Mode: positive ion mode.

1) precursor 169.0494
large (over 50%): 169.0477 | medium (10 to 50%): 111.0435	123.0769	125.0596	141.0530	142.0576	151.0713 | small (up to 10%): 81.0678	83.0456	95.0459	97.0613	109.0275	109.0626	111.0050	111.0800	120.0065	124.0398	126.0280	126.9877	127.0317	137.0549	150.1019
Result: Mass differences fit CO2 to 125.0596, C2H4O2 to 109.0275. Low-mass fragments fit 125.0596 C7H9O2+, 124.0398 C6H6NO2+. Formula: undetermined. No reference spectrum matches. Elutes at 78 s.

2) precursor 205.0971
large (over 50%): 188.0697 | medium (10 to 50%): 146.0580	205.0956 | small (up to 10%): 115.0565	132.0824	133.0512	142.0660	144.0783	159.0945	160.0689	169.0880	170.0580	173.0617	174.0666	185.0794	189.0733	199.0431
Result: Mass differences fit NH3 to 188.0697. Likely Tryptophan, NC(Cc1c[nH]c2ccccc12)C(=O)O (C11H12N2O2, [M+H]+). Likely class: Indoles and derivatives. This scan alone may not settle the call. (p = 0.87). Elutes at 55 s.
Candidates for C11H12N2O2 [M+H]+, with the chance of each: 0.87 Tryptophan, NC(Cc1c[nH]c2ccccc12)C(=O)O; 0.13 other

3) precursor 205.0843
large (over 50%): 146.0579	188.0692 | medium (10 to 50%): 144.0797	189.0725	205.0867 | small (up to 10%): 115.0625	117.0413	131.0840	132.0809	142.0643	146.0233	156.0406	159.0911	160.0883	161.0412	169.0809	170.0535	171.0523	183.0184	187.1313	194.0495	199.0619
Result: Best ion formula, uncertain: C10H14NaO3+. This scan alone may not settle the call. Some main peaks are unassigned, so the spectrum may be mixed. Elutes at 58 s.

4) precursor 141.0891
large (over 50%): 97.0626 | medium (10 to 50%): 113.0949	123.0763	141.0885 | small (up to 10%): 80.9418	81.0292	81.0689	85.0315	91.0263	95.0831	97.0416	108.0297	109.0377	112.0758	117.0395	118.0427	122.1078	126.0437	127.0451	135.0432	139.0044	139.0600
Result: Mass differences fit CO to 113.0949. Low-mass fragments fit 112.0758 C6H10NO+. Formula: undetermined. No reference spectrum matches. Elutes at 60 s.

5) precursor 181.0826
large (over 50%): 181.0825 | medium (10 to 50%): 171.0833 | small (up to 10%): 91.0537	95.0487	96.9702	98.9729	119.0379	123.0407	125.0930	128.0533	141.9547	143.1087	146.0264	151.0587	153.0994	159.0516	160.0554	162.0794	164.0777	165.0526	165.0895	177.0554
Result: Best ion formula, uncertain: C8H14NaO3+. This scan alone may not settle the call. Elutes at 57 s.

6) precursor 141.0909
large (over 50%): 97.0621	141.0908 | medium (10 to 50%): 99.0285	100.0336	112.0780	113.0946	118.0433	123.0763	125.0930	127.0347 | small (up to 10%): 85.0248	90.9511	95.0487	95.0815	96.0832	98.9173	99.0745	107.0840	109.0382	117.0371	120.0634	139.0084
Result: Composition C8H13O2+; not identified further. This scan alone may not settle the call. Some main peaks are unassigned, so the spectrum may be mixed. Elutes at 59 s.

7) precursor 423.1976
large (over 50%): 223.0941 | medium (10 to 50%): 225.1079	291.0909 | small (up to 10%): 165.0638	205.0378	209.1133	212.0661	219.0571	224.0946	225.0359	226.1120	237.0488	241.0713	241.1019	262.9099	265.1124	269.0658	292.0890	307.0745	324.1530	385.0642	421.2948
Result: Best ion formula, uncertain: C20H32NaO8+. This scan alone may not settle the call. (p = 0.68). Elutes at 82 s.

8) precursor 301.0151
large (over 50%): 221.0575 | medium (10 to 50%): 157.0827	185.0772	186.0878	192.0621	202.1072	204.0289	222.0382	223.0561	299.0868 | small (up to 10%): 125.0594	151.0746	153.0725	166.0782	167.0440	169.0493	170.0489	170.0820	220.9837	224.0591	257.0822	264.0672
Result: Mass differences fit SO3 to 221.0575. Formula: undetermined. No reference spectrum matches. Elutes at 31 s.

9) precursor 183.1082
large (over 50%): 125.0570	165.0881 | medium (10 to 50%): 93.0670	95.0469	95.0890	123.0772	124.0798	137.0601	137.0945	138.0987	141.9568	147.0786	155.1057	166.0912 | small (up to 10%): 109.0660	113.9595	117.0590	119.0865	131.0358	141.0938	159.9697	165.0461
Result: Formula: undetermined. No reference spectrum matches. Elutes at 76 s.

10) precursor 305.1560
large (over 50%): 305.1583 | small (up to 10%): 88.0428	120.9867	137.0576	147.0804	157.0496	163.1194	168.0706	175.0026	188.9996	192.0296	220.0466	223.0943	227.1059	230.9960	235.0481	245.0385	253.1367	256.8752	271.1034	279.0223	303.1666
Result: Best ion formula, uncertain: C12H26NaO7+. Another ion of the same compound would help confirm this. Elutes at 80 s.

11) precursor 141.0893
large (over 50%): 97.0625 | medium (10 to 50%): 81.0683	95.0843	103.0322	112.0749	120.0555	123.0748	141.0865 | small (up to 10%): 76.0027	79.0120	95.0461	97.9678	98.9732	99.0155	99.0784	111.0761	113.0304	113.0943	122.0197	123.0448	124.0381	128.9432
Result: Mass differences fit CH2O2 to 95.0843, C2H4O2 to 81.0683. Formula: undetermined. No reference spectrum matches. Elutes at 37 s.

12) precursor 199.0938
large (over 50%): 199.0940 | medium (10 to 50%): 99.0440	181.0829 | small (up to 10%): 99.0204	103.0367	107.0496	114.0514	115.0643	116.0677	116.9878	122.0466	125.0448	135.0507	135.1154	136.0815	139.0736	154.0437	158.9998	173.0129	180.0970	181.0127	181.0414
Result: Mass differences fit H2O to 181.0829, C2H4O2 to 139.0736. Best ion formula, uncertain: C8H16NaO4+. This scan alone may not settle the call. Elutes at 31 s.

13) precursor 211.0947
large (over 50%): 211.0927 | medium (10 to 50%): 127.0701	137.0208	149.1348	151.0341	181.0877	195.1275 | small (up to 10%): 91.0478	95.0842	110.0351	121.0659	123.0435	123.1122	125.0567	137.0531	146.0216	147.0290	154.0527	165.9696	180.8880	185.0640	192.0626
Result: Best ion formula, uncertain: C9H16NaO4+. This scan alone may not settle the call. Elutes at 37 s.

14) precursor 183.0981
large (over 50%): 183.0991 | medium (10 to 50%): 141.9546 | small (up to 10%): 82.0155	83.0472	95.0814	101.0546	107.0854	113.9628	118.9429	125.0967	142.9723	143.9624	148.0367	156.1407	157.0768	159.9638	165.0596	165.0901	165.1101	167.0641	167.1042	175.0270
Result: Reads as inorganic or metal-containing ion. This scan alone may not settle the call. (p = 0.78). Elutes at 44 s.

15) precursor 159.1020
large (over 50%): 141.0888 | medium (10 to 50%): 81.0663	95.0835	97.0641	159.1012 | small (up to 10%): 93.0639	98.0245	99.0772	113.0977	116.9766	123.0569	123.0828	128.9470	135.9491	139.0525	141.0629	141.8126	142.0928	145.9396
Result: Best ion formula, uncertain: C8H15O3+. This scan alone may not settle the call. Elutes at 63 s.

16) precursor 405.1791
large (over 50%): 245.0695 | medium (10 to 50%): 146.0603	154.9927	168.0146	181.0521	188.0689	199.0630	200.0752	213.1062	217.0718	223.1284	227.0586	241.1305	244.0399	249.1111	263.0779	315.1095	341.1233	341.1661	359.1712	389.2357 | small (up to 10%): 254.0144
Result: Best ion formula, uncertain: C24H25N2O4+. This scan alone may not settle the call. Elutes at 53 s.

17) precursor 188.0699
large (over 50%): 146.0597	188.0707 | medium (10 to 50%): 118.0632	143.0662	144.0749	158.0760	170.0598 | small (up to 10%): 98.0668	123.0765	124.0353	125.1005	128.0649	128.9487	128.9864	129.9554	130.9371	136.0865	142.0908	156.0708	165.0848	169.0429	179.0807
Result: Mass differences fit H2O to 170.0598, C2H2O to 146.0597. Best ion formula, uncertain: C11H10NO2+. Elutes at 56 s.

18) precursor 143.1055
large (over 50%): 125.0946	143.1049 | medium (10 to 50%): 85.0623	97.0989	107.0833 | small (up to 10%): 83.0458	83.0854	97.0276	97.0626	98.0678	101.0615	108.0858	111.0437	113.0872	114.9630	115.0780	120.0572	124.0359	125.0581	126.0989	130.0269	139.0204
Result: Mass differences fit H2O to 125.0946, 2 H2O to 107.0833, CH2O2 to 97.0989, C2H4O2 to 83.0854. Low-mass fragments fit 83.0854 C6H11+. Formula: undetermined. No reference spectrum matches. Elutes at 46 s.

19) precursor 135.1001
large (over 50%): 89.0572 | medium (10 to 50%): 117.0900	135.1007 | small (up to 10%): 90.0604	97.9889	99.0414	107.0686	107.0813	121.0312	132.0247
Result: Mass differences fit H2O to 117.0900, C2H6O to 89.0572. Low-mass fragments fit 107.0813 C3H11N2O2+. Formula: undetermined. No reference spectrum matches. Elutes at 43 s.

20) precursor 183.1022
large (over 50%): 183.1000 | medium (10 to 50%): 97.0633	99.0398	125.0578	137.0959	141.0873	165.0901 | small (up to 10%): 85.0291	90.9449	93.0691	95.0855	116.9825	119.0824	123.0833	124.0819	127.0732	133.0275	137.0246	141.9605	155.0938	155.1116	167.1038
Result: Mass differences fit CH2O2 to 137.0959. Composition C10H15O3+; not identified further. This scan alone may not settle the call. Elutes at 81 s.

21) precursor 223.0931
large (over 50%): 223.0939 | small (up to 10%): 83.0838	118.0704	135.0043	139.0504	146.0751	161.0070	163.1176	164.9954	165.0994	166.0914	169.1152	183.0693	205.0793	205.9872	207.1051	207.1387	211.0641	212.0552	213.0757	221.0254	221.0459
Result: Composition C10H16NaO4+; not identified further. This scan alone may not settle the call. Elutes at 83 s.

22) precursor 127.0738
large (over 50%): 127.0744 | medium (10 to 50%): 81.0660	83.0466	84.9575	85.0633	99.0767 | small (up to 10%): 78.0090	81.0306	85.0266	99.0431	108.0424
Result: Mass differences fit C2H4 to 99.0431, C2H2O to 85.0633, C3H6 to 85.0266. Formula: undetermined. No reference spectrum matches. Elutes at 32 s.
